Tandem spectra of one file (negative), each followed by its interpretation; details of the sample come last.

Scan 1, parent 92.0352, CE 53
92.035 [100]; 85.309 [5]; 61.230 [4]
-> Tentative composition C2H6NO3-. A better scan would help confirm this. Retention time: 1355 s.

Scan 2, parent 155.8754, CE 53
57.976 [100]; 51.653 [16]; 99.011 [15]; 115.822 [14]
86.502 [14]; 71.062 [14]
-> Reads as inorganic or metal-containing ion. Retention time: 1355 s.

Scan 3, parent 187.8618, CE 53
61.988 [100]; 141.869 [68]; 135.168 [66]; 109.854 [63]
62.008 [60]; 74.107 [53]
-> Reads as inorganic or metal-containing ion. A better scan would help confirm this. Retention time: 1355 s.

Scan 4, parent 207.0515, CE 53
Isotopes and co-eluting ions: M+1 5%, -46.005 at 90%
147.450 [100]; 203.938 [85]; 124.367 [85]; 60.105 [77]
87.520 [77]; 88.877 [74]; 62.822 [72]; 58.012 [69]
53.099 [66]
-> Tentative composition C8H7N4O3-. This ion alone may not settle the call. Some main peaks are unassigned, so the spectrum may be mixed. Retention time: 1358 s.

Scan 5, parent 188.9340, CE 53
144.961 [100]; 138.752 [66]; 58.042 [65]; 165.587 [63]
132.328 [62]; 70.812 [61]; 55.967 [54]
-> Reads as inorganic or metal-containing ion. A better scan would help confirm this. The spectrum may be mixed. Retention time: 1359 s.

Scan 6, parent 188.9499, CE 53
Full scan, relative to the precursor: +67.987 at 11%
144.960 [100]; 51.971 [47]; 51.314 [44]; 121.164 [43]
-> Reads as inorganic or metal-containing ion. A better scan would help confirm this. Retention time: 1361 s.

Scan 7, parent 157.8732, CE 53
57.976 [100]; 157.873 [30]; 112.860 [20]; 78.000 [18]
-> Reads as inorganic or metal-containing ion. A better scan would help confirm this. Retention time: 1362 s.

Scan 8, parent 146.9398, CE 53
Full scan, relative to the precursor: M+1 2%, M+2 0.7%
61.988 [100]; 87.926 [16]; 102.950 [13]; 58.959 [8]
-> Reads as inorganic or metal-containing ion. A better scan would help confirm this. Retention time: 1365 s.

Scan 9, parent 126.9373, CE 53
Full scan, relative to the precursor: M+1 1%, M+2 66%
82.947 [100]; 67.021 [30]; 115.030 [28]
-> Reads as inorganic or metal-containing ion. A better scan would help confirm this. Retention time: 1365 s.

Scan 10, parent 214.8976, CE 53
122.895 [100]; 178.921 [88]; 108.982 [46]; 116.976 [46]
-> Reads as inorganic or metal-containing ion. Retention time: 1365 s.

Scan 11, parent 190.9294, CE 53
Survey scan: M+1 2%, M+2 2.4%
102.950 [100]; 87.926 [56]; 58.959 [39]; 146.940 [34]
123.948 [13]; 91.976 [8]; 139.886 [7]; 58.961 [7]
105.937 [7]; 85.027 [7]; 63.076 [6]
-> Reads as inorganic or metal-containing ion. Retention time: 1368 s.

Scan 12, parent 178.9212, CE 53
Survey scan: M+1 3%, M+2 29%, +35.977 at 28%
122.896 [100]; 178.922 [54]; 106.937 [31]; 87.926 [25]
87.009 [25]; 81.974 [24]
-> Reads as inorganic or metal-containing ion. Retention time: 1368 s.

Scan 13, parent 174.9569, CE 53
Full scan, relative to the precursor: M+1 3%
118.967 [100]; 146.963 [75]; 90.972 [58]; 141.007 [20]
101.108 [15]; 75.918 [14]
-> Probably not a sample metabolite as such: calcium adduct ion, CaC3H3O6-. Retention time: 1371 s.

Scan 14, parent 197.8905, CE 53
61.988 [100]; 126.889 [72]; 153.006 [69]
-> Reads as inorganic or metal-containing ion. A better scan would help confirm this. Retention time: 1372 s.

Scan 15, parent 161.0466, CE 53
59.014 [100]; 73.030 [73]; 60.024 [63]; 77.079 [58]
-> Tentative composition C7H5N4O-. A better scan would help confirm this. The spectrum may be mixed. Retention time: 1375 s.

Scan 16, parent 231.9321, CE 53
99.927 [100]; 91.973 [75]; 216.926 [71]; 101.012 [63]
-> Reads as inorganic or metal-containing ion. Retention time: 1375 s.

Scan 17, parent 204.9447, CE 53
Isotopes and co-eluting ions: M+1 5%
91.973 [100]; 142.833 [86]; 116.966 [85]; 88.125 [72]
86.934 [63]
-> Reads as inorganic or metal-containing ion. Retention time: 1375 s.

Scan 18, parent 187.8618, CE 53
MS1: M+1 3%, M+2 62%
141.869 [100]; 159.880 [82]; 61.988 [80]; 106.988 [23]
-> Reads as inorganic or metal-containing ion. A better scan would help confirm this. Retention time: 1378 s.

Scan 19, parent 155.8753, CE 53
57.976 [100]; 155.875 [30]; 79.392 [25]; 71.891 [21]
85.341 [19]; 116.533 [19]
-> Reads as inorganic or metal-containing ion. A better scan would help confirm this. Retention time: 1378 s.

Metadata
Sample origin: Rattus norvegicus
Mass spectrometer: Thermo Q Exactive Orbitrap
Study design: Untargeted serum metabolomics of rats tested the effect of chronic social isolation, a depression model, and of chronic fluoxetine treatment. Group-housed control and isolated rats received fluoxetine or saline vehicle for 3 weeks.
Sample: time: 3 weeks treatment; material: serum; health: control (group housed); treatment: fluoxetine; dose: 15 mg/kg/day
Data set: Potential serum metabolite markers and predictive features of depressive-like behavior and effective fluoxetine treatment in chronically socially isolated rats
